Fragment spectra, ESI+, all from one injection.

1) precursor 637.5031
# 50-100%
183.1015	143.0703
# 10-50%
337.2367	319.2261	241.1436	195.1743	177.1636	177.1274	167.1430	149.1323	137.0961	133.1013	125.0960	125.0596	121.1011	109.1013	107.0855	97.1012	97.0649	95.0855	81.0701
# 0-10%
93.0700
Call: Candidate ion formulas, none certain: C38H69O7+ (100% of fragment height). Top candidate: [M+H]+ of C38H68O7. Under C38H69O7+: assigned ions: 337.2367 C20H33O4+, 319.2261 C20H31O3+, 241.1436 C13H21O4+, 195.1743 C13H23O+, 183.1015 C10H15O3+, 177.1636 C13H21+, 177.1274 C12H17O+, 167.1430 C11H19O+, 149.1323 C11H17+, 143.0703 C7H11O3+, 137.0961 C9H13O+, 133.1013 C10H13+, 125.0960 C8H13O+, 125.0596 C7H9O2+, 121.1011 C9H13+, 109.1013 C8H13+, 107.0855 C8H11+, 97.1012 C7H13+, 97.0649 C6H9O+, 95.0855 C7H11+, 93.0700 C7H9+, 81.0701 C6H9+. RT 479 s.

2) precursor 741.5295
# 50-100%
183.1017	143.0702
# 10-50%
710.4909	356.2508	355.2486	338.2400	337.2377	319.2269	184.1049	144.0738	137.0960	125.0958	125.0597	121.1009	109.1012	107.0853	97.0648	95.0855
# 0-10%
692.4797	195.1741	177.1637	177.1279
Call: Best ion formula, uncertain: C41H74NO10+. The selected precursor is its M+1 isotope peak. Confidence 0.72. RT 449 s.

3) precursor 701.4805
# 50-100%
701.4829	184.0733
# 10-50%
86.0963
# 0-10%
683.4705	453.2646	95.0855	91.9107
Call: Small ions: 95.0855 C7H11+, 86.0963 C5H12N+. RT 403 s.

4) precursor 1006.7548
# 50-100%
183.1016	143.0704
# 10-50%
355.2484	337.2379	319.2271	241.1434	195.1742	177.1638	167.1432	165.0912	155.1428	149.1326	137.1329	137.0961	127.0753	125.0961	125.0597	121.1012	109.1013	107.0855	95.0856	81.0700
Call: Small ions: 167.1432 C11H19O+, 149.1326 C11H17+, 143.0704 C7H11O3+, 137.1329 C10H17+, 137.0961 C9H13O+, 127.0753 C7H11O2+, 125.0961 C8H13O+, 125.0597 C7H9O2+, 121.1012 C9H13+, 109.1013 C8H13+, 107.0855 C8H11+, 95.0856 C7H11+, 81.0700 C6H9+. RT 553 s.

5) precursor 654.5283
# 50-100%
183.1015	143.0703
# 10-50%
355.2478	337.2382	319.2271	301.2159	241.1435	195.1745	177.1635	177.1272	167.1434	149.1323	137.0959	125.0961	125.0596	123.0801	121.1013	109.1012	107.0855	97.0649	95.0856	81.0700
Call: Candidate ion formulas, none certain: C38H72NO7+ (100% of fragment height). Under C38H72NO7+: assigned ions: 355.2478 C20H35O5+, 337.2382 C20H33O4+, 319.2271 C20H31O3+, 301.2159 C20H29O2+, 241.1435 C13H21O4+, 195.1745 C13H23O+, 183.1015 C10H15O3+, 177.1635 C13H21+, 177.1272 C12H17O+, 167.1434 C11H19O+, 149.1323 C11H17+, 143.0703 C7H11O3+, 137.0959 C9H13O+, 125.0961 C8H13O+, 125.0596 C7H9O2+, 123.0801 C8H11O+, 121.1013 C9H13+, 109.1012 C8H13+, 107.0855 C8H11+, 97.0649 C6H9O+, 95.0856 C7H11+, 81.0700 C6H9+. RT 480 s.

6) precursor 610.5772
# 50-100%
310.3096 [C20H40NO+]	282.2792 [C18H36NO+]
# 10-50%
565.5667	327.3370	309.3260	299.3055	281.2945	265.2525 [C18H33O+]
# 0-10%
608.2211	529.4963 [C36H65O2+ (C2H11NO2 lost)]	341.8571	294.3518	247.2453	225.8822	149.1325 [C11H17+]	135.1167 [C10H15+]	102.8528	97.1015 [C7H13+]	95.0854 [C7H11+]	94.0683	83.0859 [C6H11+]
Call: Probably Cer 38:1;O3, C38H75NO4, as [M+H]+. Confidence 0.86. RT 560 s.

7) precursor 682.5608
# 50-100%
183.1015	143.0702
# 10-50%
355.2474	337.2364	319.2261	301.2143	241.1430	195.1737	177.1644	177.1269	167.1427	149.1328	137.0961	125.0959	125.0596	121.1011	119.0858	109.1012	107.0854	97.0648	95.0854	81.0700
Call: Candidate ion formulas, none certain: C40H76NO7+ (96% of fragment height). Top candidate: [M+H]+ of C40H75NO7. Under C40H76NO7+: peaks explained: 355.2474 C20H35O5+, 337.2364 C20H33O4+, 319.2261 C20H31O3+, 241.1430 C13H21O4+, 195.1737 C13H23O+, 183.1015 C10H15O3+, 177.1644 C13H21+, 177.1269 C12H17O+, 167.1427 C11H19O+, 149.1328 C11H17+, 143.0702 C7H11O3+, 137.0961 C9H13O+, 125.0959 C8H13O+, 125.0596 C7H9O2+, 121.1011 C9H13+, 119.0858 C9H11+, 109.1012 C8H13+, 107.0854 C8H11+, 97.0648 C6H9O+, 95.0854 C7H11+, 81.0700 C6H9+. RT 479 s.

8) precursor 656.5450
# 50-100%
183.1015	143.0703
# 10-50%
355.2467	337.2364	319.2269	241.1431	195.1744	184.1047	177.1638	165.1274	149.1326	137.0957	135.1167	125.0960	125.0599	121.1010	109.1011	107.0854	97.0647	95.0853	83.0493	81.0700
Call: Candidate ion formulas, none certain: C38H74NO7+ (95% of fragment height). Top candidate: [M+H]+ of C38H73NO7. Under C38H74NO7+: fragments: 355.2467 C20H35O5+, 337.2364 C20H33O4+, 319.2269 C20H31O3+, 241.1431 C13H21O4+, 195.1744 C13H23O+, 183.1015 C10H15O3+, 177.1638 C13H21+, 165.1274 C11H17O+, 149.1326 C11H17+, 143.0703 C7H11O3+, 137.0957 C9H13O+, 135.1167 C10H15+, 125.0960 C8H13O+, 125.0599 C7H9O2+, 121.1010 C9H13+, 109.1011 C8H13+, 107.0854 C8H11+, 97.0647 C6H9O+, 95.0853 C7H11+, 83.0493 C5H7O+, 81.0700 C6H9+. RT 477 s.

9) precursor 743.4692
# 50-100%
743.4700 [precursor]
# 10-50%
389.2300 [C21H34NaO5+]	377.2300 [C20H34NaO5+]
# 0-10%
391.2466	375.2137 [C20H32NaO5+]
Call: Ion C41H68NaO10+, likely [M+Na]+ of C41H68O10; structure open. Class: Hydroxy acids and derivatives. Confidence 0.73. RT 448 s.
Chance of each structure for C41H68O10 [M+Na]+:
  CC(=O)C1CC(CC(O)CCC(C)C=C(C)C(=O)O)OC2(OC(C)(C3CCC(C)(C4OC(C5OC(CO)C(C)CC5C)CC4C)O3)CC2C)C1C (in silico) (0.12)
  CC(=O)C1CC(CCCCC(C)C=C(C)C(=O)O)OC2(OC(C)(C3CCC(C)(C4OC(C5OC(O)(CO)C(C)CC5C)CC4C)O3)CC2C)C1C (in silico) (0.06)
  something else (0.82)

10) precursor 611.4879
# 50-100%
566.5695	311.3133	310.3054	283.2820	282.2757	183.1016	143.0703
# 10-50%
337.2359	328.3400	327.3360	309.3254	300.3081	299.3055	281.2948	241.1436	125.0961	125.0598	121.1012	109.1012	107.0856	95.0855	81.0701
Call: Small ions: 143.0703 C7H11O3+, 125.0961 C8H13O+, 125.0598 C7H9O2+, 121.1012 C9H13+, 109.1012 C8H13+, 107.0856 C8H11+, 95.0855 C7H11+, 81.0701 C6H9+. RT 477 s.

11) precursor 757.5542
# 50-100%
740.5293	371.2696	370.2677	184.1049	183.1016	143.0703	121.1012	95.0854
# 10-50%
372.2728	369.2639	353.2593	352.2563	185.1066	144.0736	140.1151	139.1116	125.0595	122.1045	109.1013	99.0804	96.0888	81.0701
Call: Precursor loses NH3 to 740.5293. Small ions: 143.0703 C7H11O3+, 139.1116 C9H15O+, 125.0595 C7H9O2+, 121.1012 C9H13+, 109.1013 C8H13+, 99.0804 C6H11O+, 95.0854 C7H11+, 81.0701 C6H9+. RT 471 s.

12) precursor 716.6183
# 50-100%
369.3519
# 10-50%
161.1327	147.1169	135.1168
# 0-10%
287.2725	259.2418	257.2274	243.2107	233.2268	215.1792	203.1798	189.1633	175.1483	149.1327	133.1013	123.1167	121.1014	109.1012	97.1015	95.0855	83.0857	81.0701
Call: Candidate ion formulas, none certain: C45H82NO5+ (100% of fragment height). Top candidate: [M+NH4]+ of C45H78O5. Under C45H82NO5+: assigned ions: 369.3519 C27H45+, 243.2107 C18H27+, 215.1792 C16H23+, 203.1798 C15H23+, 175.1483 C13H19+, 161.1327 C12H17+, 149.1327 C11H17+, 147.1169 C11H15+, 135.1168 C10H15+, 123.1167 C9H15+, 109.1012 C8H13+, 95.0855 C7H11+, 81.0701 C6H9+. RT 562 s.

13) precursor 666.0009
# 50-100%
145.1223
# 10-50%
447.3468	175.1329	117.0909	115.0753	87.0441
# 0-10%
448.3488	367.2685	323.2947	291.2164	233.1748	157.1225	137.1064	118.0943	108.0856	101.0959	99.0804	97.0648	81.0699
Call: Small ions: 157.1225 C9H17O2+, 145.1223 C8H17O2+, 117.0909 C6H13O2+, 115.0753 C6H11O2+, 99.0804 C6H11O+, 87.0441 C4H7O2+. RT 418 s.

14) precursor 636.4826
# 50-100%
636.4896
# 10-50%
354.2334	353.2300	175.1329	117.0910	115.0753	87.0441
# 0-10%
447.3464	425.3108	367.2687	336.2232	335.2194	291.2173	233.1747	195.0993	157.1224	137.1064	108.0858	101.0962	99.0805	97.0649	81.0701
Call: Small ions: 157.1224 C9H17O2+, 117.0910 C6H13O2+, 115.0753 C6H11O2+, 101.0962 C6H13O+, 99.0805 C6H11O+, 97.0649 C6H9O+, 87.0441 C4H7O2+, 81.0701 C6H9+. RT 407 s.

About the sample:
Source: Homo sapiens
Instrument: Q Exactive
Sample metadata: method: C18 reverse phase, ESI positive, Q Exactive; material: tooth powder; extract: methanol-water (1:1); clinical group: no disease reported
Title: phase2 1000 teeth
